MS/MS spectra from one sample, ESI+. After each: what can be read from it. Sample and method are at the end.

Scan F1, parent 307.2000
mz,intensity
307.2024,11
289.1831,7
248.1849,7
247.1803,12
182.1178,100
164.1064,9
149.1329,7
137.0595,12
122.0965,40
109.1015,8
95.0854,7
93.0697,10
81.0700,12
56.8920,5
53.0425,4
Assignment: Precursor loses C2H4O2 to 247.1803. By mass alone: 149.1329 C11H17+, 122.0965 C8H12N+, 109.1015 C8H13+, 95.0854 C7H11+, 93.0697 C7H9+, 81.0700 C6H9+. Ranked ion formulas (unconfirmed): C17H27N2O3+ (score 0.39, explains 81%). tR 15 s.

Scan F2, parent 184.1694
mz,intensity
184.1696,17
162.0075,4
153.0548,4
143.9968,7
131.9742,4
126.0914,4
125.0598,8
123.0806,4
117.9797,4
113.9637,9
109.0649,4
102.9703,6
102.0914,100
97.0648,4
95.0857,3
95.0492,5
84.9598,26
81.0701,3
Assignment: C11H22NO+; most likely C11H21NO as [M+H]+. No structure assigned. tR 38 s.
Peak formulas, by exact mass: 184.1696 = C11H22NO+ (precursor) | 126.0914 = C7H12NO+ loss of C4H10 | 102.0914 = C5H12NO+ loss of C6H10 | 95.0492 = C6H7O+ loss of C5H15N

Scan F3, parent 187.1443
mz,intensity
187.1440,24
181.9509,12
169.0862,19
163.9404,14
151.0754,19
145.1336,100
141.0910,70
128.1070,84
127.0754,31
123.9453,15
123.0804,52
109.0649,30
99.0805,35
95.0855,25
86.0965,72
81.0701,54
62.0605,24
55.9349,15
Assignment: Likely N-(5-acetamidopentyl)acetamide, CC(=O)NCCCCCNC(C)=O (C9H18N2O2, [M+H]+). tR 39 s.
Chance of each structure for C9H18N2O2 [M+H]+: 74% N-(5-acetamidopentyl)acetamide, CC(=O)NCCCCCNC(C)=O | 26% other
Peak formulas, by exact mass: 187.1440 = C9H19N2O2+ (precursor) | 145.1336 = C7H17N2O+ loss of C2H2O | 141.0910 = C8H13O2+ loss of CH6N2 | 128.1070 = C7H14NO+ (piece *CCCCCNC(C)=O) | 127.0754 = C7H11O2+ loss of C2H8N2 | 109.0649 = C7H9O+ loss of C2H10N2O | 99.0805 = C6H11O+ loss of C3H8N2O | 95.0855 = C7H11+ loss of C2H8N2O2 | 86.0965 = C5H12N+ | 81.0701 = C6H9+ | 62.0605 = C2H8NO+

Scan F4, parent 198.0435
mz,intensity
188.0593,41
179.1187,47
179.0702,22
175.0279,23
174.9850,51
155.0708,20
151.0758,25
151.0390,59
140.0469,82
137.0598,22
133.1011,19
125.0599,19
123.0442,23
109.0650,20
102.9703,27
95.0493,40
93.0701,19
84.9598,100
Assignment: By mass alone: 95.0493 C6H7O+, 93.0701 C7H9+. tR 62 s.

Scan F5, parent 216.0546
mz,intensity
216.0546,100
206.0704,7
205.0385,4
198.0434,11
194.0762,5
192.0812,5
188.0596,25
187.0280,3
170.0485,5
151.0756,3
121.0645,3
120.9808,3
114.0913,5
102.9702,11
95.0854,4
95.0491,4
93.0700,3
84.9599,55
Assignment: Precursor loses H2O to 198.0434, CO to 188.0596. tR 62 s.

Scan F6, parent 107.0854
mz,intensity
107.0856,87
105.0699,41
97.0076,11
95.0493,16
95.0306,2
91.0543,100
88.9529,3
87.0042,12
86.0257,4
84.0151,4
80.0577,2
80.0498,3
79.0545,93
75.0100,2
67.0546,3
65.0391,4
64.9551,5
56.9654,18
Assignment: The ion is C8H11+. This scan alone may not settle the call. tR 64 s.
Chance of each structure for C8H12O [M+H-H2O]+: 5% 5,6-dimethylcyclohexa-2,4-dien-1-ol, CC1=CC=CC(O)C1C | 3% 2,5-dimethylcyclohexa-2,4-dien-1-ol, CC1=CC=C(C)C(O)C1 | 3% 1,5-dimethylcyclohexa-2,4-dien-1-ol, CC1=CC=CC(C)(O)C1 | 89% other
Peak formulas, by exact mass: 107.0856 = C8H11+ (precursor) | 91.0543 = C7H7+ loss of CH4 | 79.0545 = C6H7+ loss of C2H4

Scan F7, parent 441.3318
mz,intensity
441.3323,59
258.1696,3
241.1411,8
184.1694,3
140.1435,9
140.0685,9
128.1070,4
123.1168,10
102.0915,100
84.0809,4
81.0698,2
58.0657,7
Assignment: C24H45N2O5+; most likely C24H44N2O5 as [M+H]+. No structure assigned. tR 98 s.
Chance of each structure for C24H44N2O5 [M+H]+: 16% CC1(C)CC(OC(=O)CCC(=O)OC2CC(C)(C)N(CCO)C(C)(C)C2)CC(C)(C)N1 (in silico) | 84% other
Peak formulas, by exact mass: 441.3323 = C24H45N2O5+ (precursor) | 140.1435 = C9H18N+ | 123.1168 = C9H15+ | 102.0915 = C5H12NO+ | 84.0809 = C5H10N+ | 58.0657 = C3H8N+

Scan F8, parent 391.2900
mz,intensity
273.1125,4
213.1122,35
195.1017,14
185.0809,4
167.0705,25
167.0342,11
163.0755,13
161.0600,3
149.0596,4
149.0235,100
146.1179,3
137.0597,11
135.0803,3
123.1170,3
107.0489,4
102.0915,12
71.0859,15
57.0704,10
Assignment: By mass alone: 71.0859 C5H11+, 57.0704 C4H9+. tR 102 s.

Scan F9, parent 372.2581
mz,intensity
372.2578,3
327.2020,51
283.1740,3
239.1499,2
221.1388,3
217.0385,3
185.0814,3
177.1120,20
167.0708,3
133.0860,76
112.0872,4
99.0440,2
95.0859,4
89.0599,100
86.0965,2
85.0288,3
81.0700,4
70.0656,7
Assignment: C16H38NO8+; most likely C16H34O8 as [M+NH4]+. No structure assigned. Likely class: Organooxygen compounds. tR 105 s.
Chance of each structure for C16H34O8 [M+NH4]+: 30% CCOCCOCCOCCOCCOCCOCCOCCO | 5% CCC(O)COCCOCCOCCOCCOCCOCCO | 65% other
Peak formulas, by exact mass: 372.2578 = C16H38NO8+ (precursor) | 327.2020 = C14H31O8+ loss of C2H7N | 177.1120 = C8H17O4+ | 89.0599 = C4H9O2+

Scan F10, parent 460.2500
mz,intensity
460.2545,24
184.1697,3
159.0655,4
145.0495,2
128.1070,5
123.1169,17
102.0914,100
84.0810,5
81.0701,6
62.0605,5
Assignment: By mass alone: 123.1169 C9H15+, 81.0701 C6H9+, 62.0605 C2H8NO+. Ranked ion formulas (unconfirmed): C29H34NO4+ (score 0.15, explains 96%). tR 153 s.

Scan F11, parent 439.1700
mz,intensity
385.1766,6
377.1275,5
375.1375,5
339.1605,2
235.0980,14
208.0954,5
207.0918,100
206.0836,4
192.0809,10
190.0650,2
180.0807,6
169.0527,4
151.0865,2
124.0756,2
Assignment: Best ion formula, uncertain: C25H23N6S+. tR 186 s.
Peak formulas, by exact mass: 235.0980 = C14H11N4+ | 207.0918 = C14H11N2+ | 192.0809 = C14H10N+ | 180.0807 = C13H10N+

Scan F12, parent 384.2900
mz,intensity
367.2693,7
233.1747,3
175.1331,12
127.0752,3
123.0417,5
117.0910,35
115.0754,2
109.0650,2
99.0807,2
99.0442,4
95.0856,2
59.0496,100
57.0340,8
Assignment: By mass alone: 59.0496 C3H7O+, 57.0340 C3H5O+. Ranked ion formulas (unconfirmed): C25H38NO2+ (score 0.36, explains 73%). tR 191 s.

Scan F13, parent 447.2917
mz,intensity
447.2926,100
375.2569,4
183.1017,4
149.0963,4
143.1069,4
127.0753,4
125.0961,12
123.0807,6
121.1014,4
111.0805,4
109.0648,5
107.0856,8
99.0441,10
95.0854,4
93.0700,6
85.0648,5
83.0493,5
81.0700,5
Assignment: Best ion formula, uncertain: C26H40NO5+. What was isolated is the M+1 isotope of that ion. tR 213 s.

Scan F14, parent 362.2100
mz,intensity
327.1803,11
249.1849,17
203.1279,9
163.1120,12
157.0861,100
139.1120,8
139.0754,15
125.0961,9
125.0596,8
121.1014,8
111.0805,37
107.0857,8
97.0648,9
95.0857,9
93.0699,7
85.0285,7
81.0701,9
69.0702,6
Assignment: By mass alone: 163.1120 C11H15O+, 139.1120 C9H15O+, 107.0857 C8H11+, 95.0857 C7H11+, 93.0699 C7H9+, 85.0285 C4H5O2+, 81.0701 C6H9+, 69.0702 C5H9+. Ranked ion formulas (unconfirmed): C17H33NO5P+ (score 0.29, explains 95%). tR 217 s.

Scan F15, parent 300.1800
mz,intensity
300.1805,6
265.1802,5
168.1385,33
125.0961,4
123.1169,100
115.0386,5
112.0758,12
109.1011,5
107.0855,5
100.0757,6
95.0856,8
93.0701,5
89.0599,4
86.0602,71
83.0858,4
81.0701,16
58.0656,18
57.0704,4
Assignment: Best ion formula, uncertain: C15H26NO5+. tR 217 s.
Peak formulas, by exact mass: 300.1805 = C15H26NO5+ (precursor) | 168.1385 = C10H18NO+ | 123.1169 = C9H15+ | 115.0386 = C5H7O3+ | 112.0758 = C6H10NO+ | 109.1011 = C8H13+ | 107.0855 = C8H11+ | 100.0757 = C5H10NO+ | 95.0856 = C7H11+ | 93.0701 = C7H9+ | 89.0599 = C4H9O2+ | 86.0602 = C4H8NO+ | 83.0858 = C6H11+ | 81.0701 = C6H9+ | 58.0656 = C3H8N+ | 57.0704 = C4H9+

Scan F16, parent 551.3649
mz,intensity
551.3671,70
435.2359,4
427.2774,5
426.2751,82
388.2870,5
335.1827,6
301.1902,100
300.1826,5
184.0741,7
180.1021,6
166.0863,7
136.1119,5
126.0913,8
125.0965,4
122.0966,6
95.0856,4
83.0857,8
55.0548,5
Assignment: By mass alone: 136.1119 C9H14N+, 122.0966 C8H12N+, 83.0857 C6H11+, 55.0548 C4H7+. tR 227 s.

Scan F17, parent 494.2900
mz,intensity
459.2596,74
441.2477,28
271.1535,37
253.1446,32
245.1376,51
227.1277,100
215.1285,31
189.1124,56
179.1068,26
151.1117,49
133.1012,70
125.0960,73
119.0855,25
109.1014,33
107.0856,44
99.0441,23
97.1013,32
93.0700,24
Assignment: By mass alone: 119.0855 C9H11+, 109.1014 C8H13+, 107.0856 C8H11+, 97.1013 C7H13+, 93.0700 C7H9+. tR 232 s.

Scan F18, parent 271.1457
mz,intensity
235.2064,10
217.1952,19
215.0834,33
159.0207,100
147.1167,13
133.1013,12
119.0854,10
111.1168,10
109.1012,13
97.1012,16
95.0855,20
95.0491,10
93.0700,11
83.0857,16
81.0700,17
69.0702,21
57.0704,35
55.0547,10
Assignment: Best ion formula, uncertain: C15H24ClO2+. tR 244 s.
Chance of each structure for C15H23ClO2 [M+H]+: 10% CC(C=CC1=CCC(C)C1(C)C)C(C)OC(=O)Cl | 7% CC1=CCC(C=CC(C)C(C)OC(=O)Cl)C1(C)C | 83% other
Peak formulas, by exact mass: 215.0834 = C11H16ClO2+ loss of C4H8 | 159.0207 = C7H8ClO2+ | 147.1167 = C11H15+ | 119.0854 = C9H11+ | 111.1168 = C8H15+ | 109.1012 = C8H13+ | 97.1012 = C7H13+ | 95.0855 = C7H11+ | 95.0491 = C6H7O+ | 93.0700 = C7H9+ | 83.0857 = C6H11+ | 81.0700 = C6H9+ | 69.0702 = C5H9+ | 57.0704 = C4H9+ | 55.0547 = C4H7+

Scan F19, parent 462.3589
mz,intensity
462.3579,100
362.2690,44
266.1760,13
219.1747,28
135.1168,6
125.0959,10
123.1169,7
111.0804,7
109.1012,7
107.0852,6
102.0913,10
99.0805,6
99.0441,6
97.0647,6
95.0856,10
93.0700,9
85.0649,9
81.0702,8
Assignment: Best ion formula, uncertain: C28H48NO4+. tR 272 s.
Peak formulas, by exact mass: 462.3579 = C28H48NO4+ (precursor) | 362.2690 = C22H36NO3+ | 266.1760 = C15H24NO3+ | 219.1747 = C15H23O+ | 135.1168 = C10H15+ | 123.1169 = C9H15+ | 111.0804 = C7H11O+ | 109.1012 = C8H13+ | 107.0852 = C8H11+ | 102.0913 = C5H12NO+ | 99.0805 = C6H11O+ | 99.0441 = C5H7O2+ | 97.0647 = C6H9O+ | 95.0856 = C7H11+ | 93.0700 = C7H9+ | 85.0649 = C5H9O+ | 81.0702 = C6H9+

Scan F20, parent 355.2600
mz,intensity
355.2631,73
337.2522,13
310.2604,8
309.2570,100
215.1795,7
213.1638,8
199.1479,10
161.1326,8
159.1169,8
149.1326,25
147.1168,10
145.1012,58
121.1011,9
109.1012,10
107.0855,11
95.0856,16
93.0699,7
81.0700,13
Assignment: By mass alone: 161.1326 C12H17+, 159.1169 C12H15+, 149.1326 C11H17+, 147.1168 C11H15+, 145.1012 C11H13+, 109.1012 C8H13+, 107.0855 C8H11+, 95.0856 C7H11+, 93.0699 C7H9+, 81.0700 C6H9+. tR 284 s.

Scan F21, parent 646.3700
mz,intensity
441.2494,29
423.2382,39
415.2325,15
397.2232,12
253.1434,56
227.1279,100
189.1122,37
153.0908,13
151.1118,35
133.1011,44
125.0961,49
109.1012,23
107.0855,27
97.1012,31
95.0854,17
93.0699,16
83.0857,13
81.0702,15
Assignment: By mass alone: 109.1012 C8H13+, 107.0855 C8H11+, 97.1012 C7H13+, 95.0854 C7H11+, 93.0699 C7H9+, 83.0857 C6H11+, 81.0702 C6H9+. Ranked ion formulas (unconfirmed): C32H57NO10P+ (score 0.11, explains 100%). tR 300 s.

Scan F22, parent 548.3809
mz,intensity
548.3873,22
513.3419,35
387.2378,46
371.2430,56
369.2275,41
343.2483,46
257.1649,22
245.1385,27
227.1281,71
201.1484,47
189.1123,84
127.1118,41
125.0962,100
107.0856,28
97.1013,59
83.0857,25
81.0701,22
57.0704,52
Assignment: Best ion formula, uncertain: C28H54NO9+. tR 319 s.
Peak formulas, by exact mass: 513.3419 = C28H49O8+ loss of H2O + NH3 | 387.2378 = C20H35O7+ | 371.2430 = C20H35O6+ | 343.2483 = C19H35O5+ | 245.1385 = C12H21O5+ | 227.1281 = C12H19O4+ | 201.1484 = C11H21O3+ | 189.1123 = C9H17O4+ | 127.1118 = C8H15O+ | 107.0856 = C8H11+ | 97.1013 = C7H13+ | 83.0857 = C6H11+ | 81.0701 = C6H9+ | 57.0704 = C4H9+

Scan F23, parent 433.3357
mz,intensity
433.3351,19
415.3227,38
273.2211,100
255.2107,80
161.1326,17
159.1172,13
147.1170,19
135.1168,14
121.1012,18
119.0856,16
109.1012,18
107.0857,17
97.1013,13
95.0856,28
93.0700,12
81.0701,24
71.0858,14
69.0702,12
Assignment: By mass alone: 161.1326 C12H17+, 159.1172 C12H15+, 147.1170 C11H15+, 135.1168 C10H15+, 119.0856 C9H11+, 109.1012 C8H13+, 107.0857 C8H11+, 97.1013 C7H13+, 95.0856 C7H11+, 93.0700 C7H9+, 81.0701 C6H9+, 71.0858 C5H11+, 69.0702 C5H9+. tR 327 s.

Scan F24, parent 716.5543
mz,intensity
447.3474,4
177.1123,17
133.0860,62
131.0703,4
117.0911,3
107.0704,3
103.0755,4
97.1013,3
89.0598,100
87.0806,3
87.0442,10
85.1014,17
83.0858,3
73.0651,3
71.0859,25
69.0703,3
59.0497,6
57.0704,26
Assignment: Tentatively CCCCCCCCCCCCCCOCCOCCOCCOCCOCCOCCOCCOCCOCCOCCOCCO or a related isomer (C36H74O12, [M+NH4]+). tR 339 s.
Chance of each structure for C36H74O12 [M+NH4]+: 56% CCCCCCCCCCCCCCOCCOCCOCCOCCOCCOCCOCCOCCOCCOCCOCCO | 44% other
Peak formulas, by exact mass: 177.1123 = C8H17O4+ | 89.0598 = C4H9O2+ | 87.0442 = C4H7O2+ | 85.1014 = C6H13+ | 71.0859 = C5H11+ | 59.0497 = C3H7O+ | 57.0704 = C4H9+

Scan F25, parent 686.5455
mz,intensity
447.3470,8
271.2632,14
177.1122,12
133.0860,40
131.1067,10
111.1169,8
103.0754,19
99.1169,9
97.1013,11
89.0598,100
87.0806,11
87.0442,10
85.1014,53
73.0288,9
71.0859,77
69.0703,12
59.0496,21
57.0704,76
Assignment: Tentatively CCCCCCCCCCCCCCCOCCOCCOCCOCCOCCOCCOCCOCCOCCOCCO or a related isomer (C35H72O11, [M+NH4]+). Likely class: Organooxygen compounds. tR 343 s.
Chance of each structure for C35H72O11 [M+NH4]+: 40% CCCCCCCCCCCCCCCOCCOCCOCCOCCOCCOCCOCCOCCOCCOCCO | 60% other
Peak formulas, by exact mass: 271.2632 = C17H35O2+ | 177.1122 = C8H17O4+ | 131.1067 = C7H15O2+ | 111.1169 = C8H15+ | 103.0754 = C5H11O2+ | 99.1169 = C7H15+ | 97.1013 = C7H13+ | 89.0598 = C4H9O2+ | 87.0806 = C5H11O+ | 87.0442 = C4H7O2+ | 85.1014 = C6H13+ | 73.0288 = C3H5O2+ | 71.0859 = C5H11+ | 69.0703 = C5H9+ | 59.0496 = C3H7O+ | 57.0704 = C4H9+

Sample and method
Organism or sample type: Homo sapiens
Instrument: Q Exactive
Extract: ethanol-water (9:1)
Method: C18 positive ESI, Q Exactive
Clinical group: healthy
Material: anal region
Project: Amerindians UrbanizationGradient
